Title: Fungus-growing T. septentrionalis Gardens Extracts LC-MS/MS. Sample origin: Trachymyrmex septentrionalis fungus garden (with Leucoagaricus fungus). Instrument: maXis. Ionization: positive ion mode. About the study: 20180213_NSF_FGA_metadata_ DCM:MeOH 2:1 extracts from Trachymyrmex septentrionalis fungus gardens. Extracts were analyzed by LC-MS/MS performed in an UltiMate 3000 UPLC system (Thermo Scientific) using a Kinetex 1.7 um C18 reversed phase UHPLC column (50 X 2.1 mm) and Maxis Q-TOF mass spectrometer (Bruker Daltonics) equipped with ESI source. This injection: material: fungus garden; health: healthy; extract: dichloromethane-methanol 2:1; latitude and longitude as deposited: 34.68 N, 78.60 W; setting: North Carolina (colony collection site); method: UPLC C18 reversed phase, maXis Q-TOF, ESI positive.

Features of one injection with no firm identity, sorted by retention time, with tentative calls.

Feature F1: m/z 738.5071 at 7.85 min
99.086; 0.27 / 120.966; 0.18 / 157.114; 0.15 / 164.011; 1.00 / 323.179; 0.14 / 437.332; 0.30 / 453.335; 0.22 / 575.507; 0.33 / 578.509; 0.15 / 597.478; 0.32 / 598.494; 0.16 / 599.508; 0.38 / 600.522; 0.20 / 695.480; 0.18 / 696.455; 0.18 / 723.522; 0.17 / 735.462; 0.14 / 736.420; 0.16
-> Tentatively the lipid PE 34:2 (C39H74NO8P, [M+Na]+). Another ion of the same compound would help confirm this. (p = 0.55)

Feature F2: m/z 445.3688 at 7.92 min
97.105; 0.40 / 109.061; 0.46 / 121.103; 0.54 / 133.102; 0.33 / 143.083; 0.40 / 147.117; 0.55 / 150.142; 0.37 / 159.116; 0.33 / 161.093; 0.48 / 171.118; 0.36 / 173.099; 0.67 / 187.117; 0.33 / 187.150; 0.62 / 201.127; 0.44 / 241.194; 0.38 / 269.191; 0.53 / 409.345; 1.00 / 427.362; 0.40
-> Main product ions: 409.345 C29H45O+, 201.127 C14H17O+, 147.117 C11H15+. Tentative composition C29H49O3+. Much of the strong signal is not assigned to this ion.

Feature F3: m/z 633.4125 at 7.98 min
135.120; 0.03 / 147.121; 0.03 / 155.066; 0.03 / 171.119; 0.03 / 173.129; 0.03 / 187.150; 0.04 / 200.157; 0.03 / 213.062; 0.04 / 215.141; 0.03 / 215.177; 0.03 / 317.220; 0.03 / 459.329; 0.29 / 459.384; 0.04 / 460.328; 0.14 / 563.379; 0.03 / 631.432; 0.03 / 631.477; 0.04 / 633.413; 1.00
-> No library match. Formula: undetermined.

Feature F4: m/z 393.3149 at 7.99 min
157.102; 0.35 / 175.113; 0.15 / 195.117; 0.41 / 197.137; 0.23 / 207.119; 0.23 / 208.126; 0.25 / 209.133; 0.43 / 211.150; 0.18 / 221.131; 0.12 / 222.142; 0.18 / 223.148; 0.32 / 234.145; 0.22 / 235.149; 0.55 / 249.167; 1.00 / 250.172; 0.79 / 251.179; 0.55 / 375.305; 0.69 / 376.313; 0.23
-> Assigned ions: 375.305 C28H39+, 251.179 C19H23+, 235.149 C18H19+, 209.133 C16H17+, 195.117 C15H15+, 157.102 C12H13+. Tentative composition C28H41O+. (p = 0.86)

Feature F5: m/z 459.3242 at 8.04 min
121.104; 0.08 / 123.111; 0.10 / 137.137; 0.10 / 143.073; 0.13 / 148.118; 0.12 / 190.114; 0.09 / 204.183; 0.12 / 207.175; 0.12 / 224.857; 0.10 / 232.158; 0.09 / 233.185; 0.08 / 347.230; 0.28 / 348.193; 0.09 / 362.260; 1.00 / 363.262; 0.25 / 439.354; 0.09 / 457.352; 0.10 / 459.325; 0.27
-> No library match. Formula: undetermined.

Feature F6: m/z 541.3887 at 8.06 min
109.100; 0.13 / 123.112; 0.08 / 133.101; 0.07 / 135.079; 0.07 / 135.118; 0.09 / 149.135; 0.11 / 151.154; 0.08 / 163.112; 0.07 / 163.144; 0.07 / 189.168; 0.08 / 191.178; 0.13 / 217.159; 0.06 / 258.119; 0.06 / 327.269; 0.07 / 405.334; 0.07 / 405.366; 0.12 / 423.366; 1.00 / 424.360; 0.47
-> Fragments: 423.366 C30H47O+, 191.178 C14H23+, 135.118 C10H15+. Tentative composition C34H53O5+. (p = 0.84)

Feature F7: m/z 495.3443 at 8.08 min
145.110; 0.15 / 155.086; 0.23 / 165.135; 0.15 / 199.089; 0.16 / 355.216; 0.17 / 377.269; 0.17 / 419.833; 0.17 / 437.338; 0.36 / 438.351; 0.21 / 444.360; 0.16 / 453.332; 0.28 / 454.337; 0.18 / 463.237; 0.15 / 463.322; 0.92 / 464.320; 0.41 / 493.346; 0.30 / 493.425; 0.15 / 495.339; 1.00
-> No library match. Formula: undetermined. Losses from the precursor: CH4O to 463.322. Fragments with one fitting formula: 155.086 C12H11+.

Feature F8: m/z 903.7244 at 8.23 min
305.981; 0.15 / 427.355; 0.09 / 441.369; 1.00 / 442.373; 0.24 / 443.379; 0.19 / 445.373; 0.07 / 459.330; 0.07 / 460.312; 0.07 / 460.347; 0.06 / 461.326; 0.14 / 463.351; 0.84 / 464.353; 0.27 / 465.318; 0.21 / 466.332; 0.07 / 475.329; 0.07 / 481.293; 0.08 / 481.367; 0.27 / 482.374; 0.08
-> Tentative composition C60H96NaO4+. Another ion of the same compound would help confirm this.

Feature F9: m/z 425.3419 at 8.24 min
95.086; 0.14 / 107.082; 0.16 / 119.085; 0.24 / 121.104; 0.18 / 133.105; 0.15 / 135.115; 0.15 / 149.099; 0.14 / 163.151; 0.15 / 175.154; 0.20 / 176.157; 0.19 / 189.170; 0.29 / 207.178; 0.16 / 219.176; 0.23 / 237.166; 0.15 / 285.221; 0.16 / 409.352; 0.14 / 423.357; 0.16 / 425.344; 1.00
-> Main product ions: 219.176 C15H23O+, 119.085 C9H11+. Ion formula C29H45O2+; adduct and structure open. Much of the strong signal is not assigned to this ion.

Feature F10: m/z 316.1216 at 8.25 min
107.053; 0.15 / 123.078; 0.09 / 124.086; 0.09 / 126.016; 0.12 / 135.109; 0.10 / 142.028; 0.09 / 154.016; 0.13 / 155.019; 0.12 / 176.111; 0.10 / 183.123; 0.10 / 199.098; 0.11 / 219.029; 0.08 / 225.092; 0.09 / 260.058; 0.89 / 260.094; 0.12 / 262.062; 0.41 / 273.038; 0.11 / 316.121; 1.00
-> Assigned ions: 260.094 C14H15ClN3+, 260.058 C13H11ClN3O+, 154.016 C6H5ClN3+, 124.086 C6H10N3+. [M+H]+ of C17H18ClN3O; best candidate, uncertain: Bumetrizole, Cc1cc(-n2nc3ccc(Cl)cc3n2)c(O)c(C(C)(C)C)c1. Likely class: Azoles. (p = 0.61).
Possible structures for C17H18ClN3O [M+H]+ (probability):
- 0.61 Bumetrizole, Cc1cc(-n2nc3ccc(Cl)cc3n2)c(O)c(C(C)(C)C)c1
- 0.39 not listed

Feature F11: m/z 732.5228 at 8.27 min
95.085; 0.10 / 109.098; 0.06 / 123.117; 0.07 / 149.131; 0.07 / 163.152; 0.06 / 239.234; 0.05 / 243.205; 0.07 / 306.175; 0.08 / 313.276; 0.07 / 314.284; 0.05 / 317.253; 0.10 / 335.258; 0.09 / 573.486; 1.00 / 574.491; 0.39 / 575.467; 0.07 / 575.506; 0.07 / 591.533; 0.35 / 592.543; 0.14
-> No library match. Formula: undetermined. Fragments with one fitting formula: 123.117 C9H15+, 95.085 C7H11+.

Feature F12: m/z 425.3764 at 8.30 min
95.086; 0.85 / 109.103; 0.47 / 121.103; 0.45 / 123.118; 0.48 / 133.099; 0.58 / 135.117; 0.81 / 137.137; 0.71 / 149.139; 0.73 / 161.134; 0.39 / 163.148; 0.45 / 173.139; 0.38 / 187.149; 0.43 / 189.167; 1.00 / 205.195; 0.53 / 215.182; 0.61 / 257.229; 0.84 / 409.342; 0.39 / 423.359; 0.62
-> Ion formula C30H49O+; adduct and structure open. This scan alone may not settle the call. Much of the strong signal is not assigned to this ion.

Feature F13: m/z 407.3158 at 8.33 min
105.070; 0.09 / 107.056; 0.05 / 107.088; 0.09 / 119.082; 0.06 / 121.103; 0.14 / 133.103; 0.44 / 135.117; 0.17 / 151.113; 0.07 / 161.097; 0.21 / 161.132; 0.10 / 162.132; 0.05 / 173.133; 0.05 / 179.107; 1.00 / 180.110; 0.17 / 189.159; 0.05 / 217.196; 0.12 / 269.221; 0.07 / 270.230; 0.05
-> Assigned ions: 217.196 C16H25+, 179.107 C11H15O2+, 161.132 C12H17+, 161.097 C11H13O+, 135.117 C10H15+, 105.070 C8H9+. Tentative composition C25H43O4+. (p = 0.71)

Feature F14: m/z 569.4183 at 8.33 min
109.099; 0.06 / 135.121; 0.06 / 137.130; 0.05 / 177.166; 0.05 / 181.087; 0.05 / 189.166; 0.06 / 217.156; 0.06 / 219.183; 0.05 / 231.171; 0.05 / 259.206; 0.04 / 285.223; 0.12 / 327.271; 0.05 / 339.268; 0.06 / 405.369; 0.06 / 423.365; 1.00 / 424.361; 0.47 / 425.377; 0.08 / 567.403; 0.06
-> Peaks explained: 425.377 C30H49O+, 423.365 C30H47O+, 285.223 C20H29O+. Tentative composition C36H57O5+. (p = 0.84)

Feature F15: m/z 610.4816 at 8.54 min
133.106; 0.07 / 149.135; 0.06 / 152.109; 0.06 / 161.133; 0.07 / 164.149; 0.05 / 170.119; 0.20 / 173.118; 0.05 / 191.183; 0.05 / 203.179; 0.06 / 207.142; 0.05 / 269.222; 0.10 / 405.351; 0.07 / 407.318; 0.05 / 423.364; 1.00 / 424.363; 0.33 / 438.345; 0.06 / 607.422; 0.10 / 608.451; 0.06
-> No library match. Formula: undetermined. Fragments with one fitting formula: 170.119 C9H16NO2+, 161.133 C12H17+.

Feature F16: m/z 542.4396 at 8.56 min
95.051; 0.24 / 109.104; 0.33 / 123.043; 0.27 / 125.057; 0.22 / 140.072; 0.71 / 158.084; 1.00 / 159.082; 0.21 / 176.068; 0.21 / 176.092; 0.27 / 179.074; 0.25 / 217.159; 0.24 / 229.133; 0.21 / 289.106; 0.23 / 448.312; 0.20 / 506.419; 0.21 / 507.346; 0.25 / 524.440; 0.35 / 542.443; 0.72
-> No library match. Formula: undetermined. Losses from the precursor: 2 H2O to 506.419. Fragments with one fitting formula: 140.072 C7H10NO2+.

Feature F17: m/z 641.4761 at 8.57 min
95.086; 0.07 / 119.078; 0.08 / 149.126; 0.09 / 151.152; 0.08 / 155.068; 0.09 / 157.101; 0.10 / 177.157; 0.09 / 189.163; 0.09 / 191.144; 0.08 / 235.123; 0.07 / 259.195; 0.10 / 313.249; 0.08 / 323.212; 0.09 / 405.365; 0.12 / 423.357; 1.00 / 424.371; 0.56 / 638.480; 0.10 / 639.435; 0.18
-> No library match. Formula: undetermined. Fragments with one fitting formula: 157.101 C12H13+, 95.086 C7H11+.

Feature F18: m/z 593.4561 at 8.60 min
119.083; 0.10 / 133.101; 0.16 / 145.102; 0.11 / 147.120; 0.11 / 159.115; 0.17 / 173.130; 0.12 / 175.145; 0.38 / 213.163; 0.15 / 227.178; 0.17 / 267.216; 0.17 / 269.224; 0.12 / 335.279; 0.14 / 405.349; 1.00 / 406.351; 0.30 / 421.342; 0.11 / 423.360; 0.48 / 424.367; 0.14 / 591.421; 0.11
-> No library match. Formula: undetermined. Fragments with one fitting formula: 145.102 C11H13+.

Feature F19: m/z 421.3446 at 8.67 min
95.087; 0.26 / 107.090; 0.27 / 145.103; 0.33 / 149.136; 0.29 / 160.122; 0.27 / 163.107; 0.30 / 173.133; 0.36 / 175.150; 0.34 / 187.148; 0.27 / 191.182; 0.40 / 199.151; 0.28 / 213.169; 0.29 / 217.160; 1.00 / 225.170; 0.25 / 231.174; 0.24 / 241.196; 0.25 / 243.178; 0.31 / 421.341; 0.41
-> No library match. Formula: undetermined. Fragments with one fitting formula: 173.133 C13H17+, 163.107 C6H15N2O3+, 95.087 C7H11+.

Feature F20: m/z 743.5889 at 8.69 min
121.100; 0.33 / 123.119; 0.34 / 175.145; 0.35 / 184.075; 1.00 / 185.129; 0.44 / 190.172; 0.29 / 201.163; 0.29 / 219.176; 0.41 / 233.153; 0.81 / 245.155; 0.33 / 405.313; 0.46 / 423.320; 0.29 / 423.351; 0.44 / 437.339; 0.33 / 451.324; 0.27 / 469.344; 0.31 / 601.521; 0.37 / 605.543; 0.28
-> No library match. Formula: undetermined.

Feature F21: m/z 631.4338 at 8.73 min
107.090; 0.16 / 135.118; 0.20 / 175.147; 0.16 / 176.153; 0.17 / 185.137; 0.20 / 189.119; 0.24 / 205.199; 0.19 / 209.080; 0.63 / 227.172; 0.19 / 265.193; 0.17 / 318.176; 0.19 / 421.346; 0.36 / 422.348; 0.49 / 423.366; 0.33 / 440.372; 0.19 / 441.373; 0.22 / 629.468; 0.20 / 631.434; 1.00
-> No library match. Formula: undetermined. Fragments with one fitting formula: 135.118 C10H15+.

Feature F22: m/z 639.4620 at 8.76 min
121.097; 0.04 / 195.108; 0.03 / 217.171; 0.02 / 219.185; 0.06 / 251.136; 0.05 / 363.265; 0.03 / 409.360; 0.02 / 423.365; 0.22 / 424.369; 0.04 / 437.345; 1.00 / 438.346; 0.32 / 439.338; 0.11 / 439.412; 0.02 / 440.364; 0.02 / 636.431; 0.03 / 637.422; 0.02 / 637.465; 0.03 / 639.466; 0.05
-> Peaks explained: 437.345 C30H45O2+, 423.365 C30H47O+. C40H63O6+; most likely C40H62O6 as [M+H]+. No structure assigned. (p = 0.78).
Possible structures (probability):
- 0.38 CC(C)C1=C2C3CCC4C5(C)CCC(OC(=O)CC(C)(C)C(=O)OC(C)(C)C)C(C)(C)C5CCC4(C)C3(C)CCC2(C=O)CC1=O as [M+H]+
- 0.12 CC=C(C)C(=O)OC1C(OC(=O)C(C)CC)C2(CO)C(O)CC3(C)C(=CCC4C5(C)CCC(O)C(C)(C)C5CCC43C)C2CC1(C)C as [M+H-H2O]+
- 0.09 CC(C)C1=C2C(CCC3(C)C2CCC2C4(C)CCC(OC(=O)CC(C)(C)C(=O)OC(C)(C)C)C(C)(C)C4CCC23C)C(C=O)C1=O as [M+H]+
- 0.04 CC(C)C1=C2C(CC1=O)C(C=O)CC1(C)C2CCC2C3(C)CCC(OC(=O)CC(C)(C)C(=O)OC(C)(C)C)C(C)(C)C3CCC21C as [M+H]+
- 0.37 not listed

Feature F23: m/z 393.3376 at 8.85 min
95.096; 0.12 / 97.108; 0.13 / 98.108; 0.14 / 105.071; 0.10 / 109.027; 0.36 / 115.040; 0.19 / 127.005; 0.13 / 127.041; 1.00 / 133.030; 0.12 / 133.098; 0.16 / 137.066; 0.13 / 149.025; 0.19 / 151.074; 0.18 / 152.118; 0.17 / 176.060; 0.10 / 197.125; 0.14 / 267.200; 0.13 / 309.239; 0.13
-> Tentative composition C25H45O3+. This scan alone may not settle the call. Much of the strong signal is not assigned to this ion.

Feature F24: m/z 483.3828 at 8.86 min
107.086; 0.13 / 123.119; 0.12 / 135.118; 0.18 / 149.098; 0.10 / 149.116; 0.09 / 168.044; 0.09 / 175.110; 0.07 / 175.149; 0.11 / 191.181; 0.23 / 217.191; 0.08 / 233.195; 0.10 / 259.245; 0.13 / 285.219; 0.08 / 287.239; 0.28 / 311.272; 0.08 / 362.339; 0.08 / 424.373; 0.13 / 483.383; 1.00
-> Tentative composition C32H51O3+.

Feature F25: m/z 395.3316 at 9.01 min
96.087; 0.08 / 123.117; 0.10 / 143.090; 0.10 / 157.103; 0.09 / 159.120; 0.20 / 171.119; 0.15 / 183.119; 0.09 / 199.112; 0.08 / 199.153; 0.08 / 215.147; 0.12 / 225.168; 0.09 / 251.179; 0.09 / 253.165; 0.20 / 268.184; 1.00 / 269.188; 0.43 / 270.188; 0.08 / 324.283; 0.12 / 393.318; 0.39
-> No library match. Formula: undetermined. Fragments with one fitting formula: 123.117 C9H15+.
